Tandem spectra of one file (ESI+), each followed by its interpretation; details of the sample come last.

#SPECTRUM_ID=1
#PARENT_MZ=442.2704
> <424.259, 1.000> (C25H34N3O3+ loss of H2O)
> <442.270, 0.547> (C25H36N3O4+ (precursor))
> <425.262, 0.298>
> <407.234, 0.118> (C25H31N2O3+ loss of H2O + NH3)
> <406.249, 0.104> (C25H32N3O2+ loss of 2 H2O)
> <353.186, 0.100> (C21H25N2O3+ loss of C4H11NO)
> <336.160, 0.091>
> <335.175, 0.088>
> <426.265, 0.048>
> <408.237, 0.042>
> <349.191, 0.036>
> <237.091, 0.032>
> <354.189, 0.030>
> <278.117, 0.025>
> <112.112, 0.021>
> <279.102, 0.021>
> <355.198, 0.019>
> <308.167, 0.018>
> <235.077, 0.018>
> <233.096, 0.017>
> <337.164, 0.017>
> <236.107, 0.016>
> <195.079, 0.013>
> <72.083, 0.012>
> <271.058, 0.012>
> <209.097, 0.012>
> <325.189, 0.011>
> <193.103, 0.011>
//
C25H36N3O4+; most likely C25H35N3O4 as [M+H]+. No structure assigned. (p = 0.79). RT 192 s.

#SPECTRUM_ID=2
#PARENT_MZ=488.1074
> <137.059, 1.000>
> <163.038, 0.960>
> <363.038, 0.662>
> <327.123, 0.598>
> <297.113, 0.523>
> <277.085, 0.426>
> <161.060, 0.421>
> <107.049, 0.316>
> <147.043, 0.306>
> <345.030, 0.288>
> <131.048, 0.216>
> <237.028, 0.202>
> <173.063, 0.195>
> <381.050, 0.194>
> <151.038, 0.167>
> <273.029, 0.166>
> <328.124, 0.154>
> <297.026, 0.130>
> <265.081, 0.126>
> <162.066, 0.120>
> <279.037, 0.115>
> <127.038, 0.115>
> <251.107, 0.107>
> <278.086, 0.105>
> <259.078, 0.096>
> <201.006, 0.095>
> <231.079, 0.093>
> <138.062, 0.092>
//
Low-mass fragments fit 107.049 C7H7O+. RT 208 s.

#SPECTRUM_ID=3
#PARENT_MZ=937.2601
> <163.038, 1.000> (C9H7O3+)
> <289.070, 0.761> (C15H13O6+)
> <271.060, 0.307> (C15H11O5+)
> <121.028, 0.251> (C7H5O2+)
> <325.091, 0.187> (C15H17O8+)
> <290.074, 0.123>
> <313.070, 0.089> (C17H13O6+)
> <164.042, 0.082>
> <595.144, 0.076> (C30H27O13+)
> <307.081, 0.074> (C15H15O7+)
> <757.202, 0.072> (C29H41O23+)
> <331.082, 0.066> (C17H15O7+)
> <433.113, 0.061> (C21H21O10+)
> <272.065, 0.057>
> <181.050, 0.050> (C9H9O4+)
> <326.093, 0.029>
> <596.145, 0.029>
> <355.082, 0.027>
> <919.255, 0.026>
> <758.194, 0.025>
> <415.102, 0.023>
> <122.029, 0.018>
> <577.140, 0.017>
> <314.076, 0.017>
> <332.083, 0.016>
> <291.071, 0.016>
> <397.093, 0.016>
> <145.051, 0.015>
//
Tentatively O=C(C=Cc1ccc(O)c(O)c1)OCC1OC(OC2C(OC3=Cc4c(cc(O)cc4OC4OC(CO)C(O)C(O)C4O)OC3c3ccc(O)c(O)c3)OC(CO)C(O)C2O)C(O)C(O)C1O or a related isomer (C42H48O24, [M+H]+). (p = 0.51). RT 208 s.
Structure candidates for C42H48O24 [M+H]+, most likely first: 30% O=C(C=Cc1ccc(O)c(O)c1)OCC1OC(OC2=C(c3ccc(O)c(O)c3)OC3C=C(O)C=C(OC4OC(CO)C(O)C(O)C4O)C3=C2)C(OC2OC(CO)C(O)C(O)C2O)C(O)C1O | 6% O=C(C=Cc1ccc(O)c(OC2OC(CO)C(O)C(O)C2O)c1)OCC1OC(OC2=Cc3c(cc(O)cc3OC3OC(CO)C(O)C(O)C3O)OC2c2ccc(O)c(O)c2)C(O)C(O)C1O | 5% O=C(C=Cc1ccc(O)c(O)c1)OCC1OC(OC2C(OC3=Cc4c(cc(O)cc4OC4OC(CO)C(O)C(O)C4O)OC3c3ccc(O)c(O)c3)OC(CO)C(O)C2O)C(O)C(O)C1O | 59% other

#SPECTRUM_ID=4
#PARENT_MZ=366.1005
> <204.047, 1.000> (C11H10NOS+)
> <170.059, 0.106>
> <205.051, 0.104>
> <188.070, 0.034>
> <206.045, 0.029>
> <171.058, 0.014>
> <142.064, 0.010>
//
Best ion formula, uncertain: C17H20NO6S+. This ion alone may not settle the call. (p = 0.58). RT 210 s.

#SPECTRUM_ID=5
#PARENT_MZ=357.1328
> <137.059, 1.000> (C8H9O2+)
> <221.061, 0.221>
> <151.038, 0.213> (C8H7O3+)
> <249.054, 0.131>
> <138.062, 0.114>
> <193.065, 0.099> (C14H9O+)
> <253.086, 0.098> (C16H13O3+)
> <222.063, 0.095>
> <327.122, 0.086> (C19H19O5+ loss of CH2O)
> <267.064, 0.081> (C16H11O4+ loss of C4H10O2)
> <223.078, 0.077>
> <233.058, 0.073>
> <261.055, 0.073> (C17H9O3+ loss of C3H12O3)
> <265.086, 0.066> (C17H13O3+ loss of C3H8O3)
> <225.091, 0.063> (C15H13O2+)
> <205.066, 0.061>
> <143.048, 0.059>
> <257.031, 0.054>
> <279.066, 0.050> (C17H11O4+ loss of C3H10O2)
> <277.047, 0.048>
> <186.063, 0.047>
> <234.065, 0.047>
> <251.070, 0.043> (C16H11O3+)
> <239.072, 0.041>
> <165.068, 0.039>
> <194.070, 0.039>
> <281.080, 0.039>
> <201.054, 0.038>
//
C20H21O6+; most likely C20H20O6 as [M+H]+. No structure assigned. (p = 0.76). RT 216 s.

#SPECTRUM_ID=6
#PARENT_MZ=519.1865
> <137.060, 1.000> (C8H9O2+)
> <357.133, 0.969> (C20H21O6+)
> <327.123, 0.489> (C19H19O5+)
> <358.136, 0.255>
> <151.039, 0.180> (C8H7O3+)
> <138.062, 0.094>
> <328.127, 0.093>
> <271.060, 0.086> (C15H11O5+)
> <177.055, 0.084> (C10H9O3+)
> <205.087, 0.073> (C12H13O3+)
> <203.071, 0.043> (C12H11O3+)
> <359.143, 0.031>
> <145.029, 0.028>
> <152.043, 0.026>
> <175.074, 0.026>
> <143.048, 0.022>
> <147.043, 0.014>
> <329.128, 0.014>
> <272.062, 0.013>
> <204.074, 0.013>
> <206.087, 0.012>
//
Tentatively 8-Hydroxypinoresinol 4'-glucoside, COc1cc(C2OCC3C(c4ccc(OC5OC(CO)C(O)C(O)C5O)c(OC)c4)OCC23O)ccc1O or a related isomer (C26H32O12, [M+H-H2O]+). (p = 0.66). RT 218 s.
Structure candidates for C26H32O12 [M+H-H2O]+, most likely first: 7% 1-Hydroxypinoresinol 1-O-glucoside, COc1cc(C2OCC3(OC4OC(CO)C(O)C(O)C4O)C(c4ccc(O)c(OC)c4)OCC23)ccc1O | 6% 8-Hydroxypinoresinol 4'-glucoside, COc1cc(C2OCC3C(c4ccc(OC5OC(CO)C(O)C(O)C5O)c(OC)c4)OCC23O)ccc1O | 87% other

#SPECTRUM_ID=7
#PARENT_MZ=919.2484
> <271.060, 1.000> (C15H11O5+)
> <147.044, 0.481> (C9H7O2+)
> <289.070, 0.336> (C15H13O6+)
> <433.113, 0.189> (C21H21O10+)
> <757.197, 0.166> (C36H37O18+)
> <272.064, 0.157>
> <121.028, 0.126> (C7H5O2+)
> <919.250, 0.117> (C42H47O23+ (precursor))
> <309.097, 0.074> (C15H17O7+)
> <758.202, 0.069>
> <313.070, 0.049> (C17H13O6+)
> <434.117, 0.044>
> <290.074, 0.044>
> <148.047, 0.043>
> <291.085, 0.040> (C15H15O6+)
> <331.082, 0.036>
> <579.147, 0.027>
> <165.056, 0.026>
> <741.205, 0.025>
> <273.066, 0.019>
> <759.211, 0.017>
> <415.103, 0.013>
> <310.100, 0.012>
> <435.120, 0.011>
> <580.152, 0.010>
//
C42H47O23+; most likely C42H47O23 as [M]+. No structure assigned. (p = 0.88). RT 221 s.
Structure candidates for C42H46O23 [M+H]+, most likely first: 6% O=C(C=Cc1ccc(O)c(O)c1)OCC1OC(Oc2cc3c(OC4OC(CO)C(O)C(O)C4O)cc(=O)cc-3oc2-c2ccc(O)cc2)C(OC2OC(CO)C(O)C(O)C2O)C(O)C1O | 4% O=C(C=Cc1ccc(O)c(O)c1)OCC1OC(OC2C(Oc3cc4c(OC5OC(CO)C(O)C(O)C5O)cc(=O)cc-4oc3-c3ccc(O)cc3)OC(CO)C(O)C2O)C(O)C(O)C1O | 90% other

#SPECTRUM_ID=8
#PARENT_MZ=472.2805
> <206.118, 1.000> (C12H16NO2+)
> <472.279, 0.555> (C26H38N3O5+ (precursor))
> <470.265, 0.261>
> <207.119, 0.143>
> <107.049, 0.127> (C7H7O+)
> <250.141, 0.096>
> <137.060, 0.075> (C8H9O2+)
> <147.044, 0.069> (C9H7O2+)
> <271.064, 0.067>
> <149.057, 0.059>
> <236.123, 0.055> (C8H18N3O5+)
> <307.199, 0.055>
> <455.259, 0.051>
> <456.264, 0.043>
> <454.272, 0.039>
> <205.134, 0.037>
//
C26H38N3O5+; most likely C26H37N3O5 as [M+H]+. No structure assigned. Likely class: Phenols. (p = 0.85). RT 222 s.
Structure candidates for C26H37N3O5 [M+H]+, most likely first: 18% COc1cc(CCC(=O)NCCCCNCCCNC(=O)CCc2ccc(O)cc2)ccc1O (in silico) | 82% other

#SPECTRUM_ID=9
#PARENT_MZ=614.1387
> <471.090, 1.000>
> <387.055, 0.191>
> <309.037, 0.177>
> <472.094, 0.150>
> <287.054, 0.141>
> <379.034, 0.122>
> <468.079, 0.087>
> <505.062, 0.068>
> <361.025, 0.066>
> <185.042, 0.064>
> <487.057, 0.060> (C21H11F4N6O2S+)
> <308.031, 0.038>
> <473.098, 0.035>
> <310.038, 0.033>
> <271.061, 0.031>
> <288.059, 0.030>
> <388.061, 0.028>
> <403.035, 0.023>
> <343.014, 0.022>
> <127.037, 0.020>
> <455.096, 0.020>
> <145.044, 0.019>
> <97.029, 0.018>
> <380.034, 0.018>
> <611.044, 0.017>
> <488.057, 0.016>
> <85.028, 0.014>
> <506.072, 0.013>
//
Best ion formula, uncertain: C28H21F5N7O2S+. (p = 0.64). RT 223 s.
Structure candidates for C28H20F5N7O2S [M+H]+, most likely first: 32% Nc1ncnc2ccc(-c3ccc(CNc4ncc(NC(=O)C(F)(F)F)cc4C(=O)NCc4ccc(F)c(F)c4)s3)cc12 | 68% other

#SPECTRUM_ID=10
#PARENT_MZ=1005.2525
> <271.060, 1.000> (C15H11O5+)
> <519.114, 0.650>
> <1005.251, 0.320> (C45H49O26+ (precursor))
> <520.117, 0.174>
> <272.063, 0.152>
> <757.198, 0.141> (C36H37O18+)
> <758.203, 0.055>
> <521.120, 0.034>
> <273.066, 0.025>
> <475.123, 0.020>
> <759.205, 0.017>
> <163.039, 0.011>
//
Best ion formula, uncertain: C45H49O26+. (p = 0.63). RT 226 s.

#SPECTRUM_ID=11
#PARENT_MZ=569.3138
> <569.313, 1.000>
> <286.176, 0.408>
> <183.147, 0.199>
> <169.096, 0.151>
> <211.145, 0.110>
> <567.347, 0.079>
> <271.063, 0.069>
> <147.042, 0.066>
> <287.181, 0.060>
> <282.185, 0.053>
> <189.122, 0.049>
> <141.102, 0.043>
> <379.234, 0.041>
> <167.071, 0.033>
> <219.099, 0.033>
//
Best ion formula, uncertain: C24H50NaO13+. This ion alone may not settle the call. RT 230 s.

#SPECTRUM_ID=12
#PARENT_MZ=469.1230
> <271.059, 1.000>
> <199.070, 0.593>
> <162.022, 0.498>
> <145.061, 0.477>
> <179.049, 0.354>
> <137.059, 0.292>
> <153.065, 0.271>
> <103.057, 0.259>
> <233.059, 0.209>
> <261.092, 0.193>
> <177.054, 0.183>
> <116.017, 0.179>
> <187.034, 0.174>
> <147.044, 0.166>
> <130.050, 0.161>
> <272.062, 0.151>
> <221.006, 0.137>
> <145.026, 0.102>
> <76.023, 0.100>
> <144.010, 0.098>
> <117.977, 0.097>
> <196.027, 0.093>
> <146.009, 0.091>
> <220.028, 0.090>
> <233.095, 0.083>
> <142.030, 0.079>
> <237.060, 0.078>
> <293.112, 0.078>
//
Low-mass fragments fit 145.061 C5H9N2O3+, 130.050 C5H8NO3+. RT 232 s.

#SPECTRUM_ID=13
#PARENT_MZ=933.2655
> <271.059, 1.000> (C15H11O5+)
> <433.113, 0.193> (C21H21O10+)
> <272.063, 0.159>
> <771.215, 0.154> (C37H39O18+)
> <933.265, 0.096> (C43H49O23+ (precursor))
> <772.218, 0.069>
> <467.108, 0.057>
> <290.062, 0.041>
> <434.117, 0.041>
> <419.104, 0.029>
> <773.222, 0.020>
> <273.064, 0.018>
> <177.054, 0.014>
> <469.110, 0.012>
> <187.035, 0.011>
> <273.037, 0.011>
> <392.077, 0.010>
//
C43H49O23+; most likely C43H49O23 as [M]+. No structure assigned. Likely class: Flavonoids. (p = 0.84). RT 234 s.
Structure candidates, most likely first: 7% COc1cc(C=CC(O)=[O+]CC2OC(OC3=Cc4c(cc(O)cc4OC4OC(CO)C(O)C(O)C4O)OC3=C3C=CC(=O)C=C3)C(OC3OC(CO)C(O)C(O)C3O)C(O)C2O)ccc1O as [M]+ | 4% COc1cc(C=CC(=O)OCC2OC(OC3C(Oc4cc5c(OC6OC(CO)C(O)C(O)C6O)cc(=O)cc-5oc4-c4ccc(O)cc4)OC(CO)C(O)C3O)C(O)C(O)C2O)ccc1O as [M+H]+ | 89% other

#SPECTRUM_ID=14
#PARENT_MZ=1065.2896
> <271.060, 1.000> (C15H11O5+)
> <433.114, 0.236> (C21H21O10+)
> <903.234, 0.159> (C45H43O20+)
> <272.063, 0.151>
> <1065.288, 0.113> (C51H53O25+ (precursor))
> <904.237, 0.076>
> <434.116, 0.053>
> <905.238, 0.033>
> <273.064, 0.020>
//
C51H53O25+; most likely C51H53O25 as [M]+. No structure assigned. Likely class: Flavonoids. (p = 0.87). RT 238 s.
Structure candidates for C51H52O25 [M+H]+, most likely first: 13% O=C(C=Cc1ccc(O)c(O)c1)OCC1OC(OC2C(Oc3cc4c(OC5OC(CO)C(O)C(O)C5O)cc(=O)cc-4oc3-c3ccc(O)cc3)OC(COC(=O)C=Cc3ccc(O)cc3)C(O)C2O)C(O)C(O)C1O | 87% other

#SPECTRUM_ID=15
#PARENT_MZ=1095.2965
> <271.060, 1.000> (C15H11O5+)
> <433.112, 0.251> (C21H21O10+)
> <272.063, 0.162>
> <933.245, 0.153> (C46H45O21+)
> <1095.292, 0.115> (C52H55O26+ (precursor))
> <934.249, 0.066>
> <434.116, 0.046>
> <935.246, 0.024>
> <519.113, 0.018>
> <273.065, 0.013>
> <435.113, 0.011>
//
C52H55O26+; most likely C52H55O26 as [M]+. No structure assigned. Likely class: Flavonoids. (p = 0.92). RT 240 s.
Structure candidates for C52H54O26 [M+H]+, most likely first: 6% COc1cc(C=CC(=O)OCC2OC(OC3C(Oc4cc5c(OC6OC(CO)C(O)C(O)C6O)cc(=O)cc-5oc4-c4ccc(O)cc4)OC(COC(=O)C=Cc4ccc(O)c(O)c4)C(O)C3O)C(O)C(O)C2O)ccc1O | 5% COc1cc(C=CC(=O)OCC2OC(Oc3cc4c(OC5OC(CO)C(O)C(O)C5O)cc(=O)cc-4oc3-c3ccc(O)cc3)C(OC3OC(COC(=O)C=Cc4ccc(O)c(O)c4)C(O)C(O)C3O)C(O)C2O)ccc1O | 89% other

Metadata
Source given for the study: food metagenome
Instrument: maXis
Preparation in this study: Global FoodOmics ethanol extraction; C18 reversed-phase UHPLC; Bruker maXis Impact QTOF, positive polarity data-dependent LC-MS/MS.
Material: radish root
Setting: food
Method: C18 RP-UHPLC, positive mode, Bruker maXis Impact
Extract: ethanol
Food type: Radish_raw
Dataset: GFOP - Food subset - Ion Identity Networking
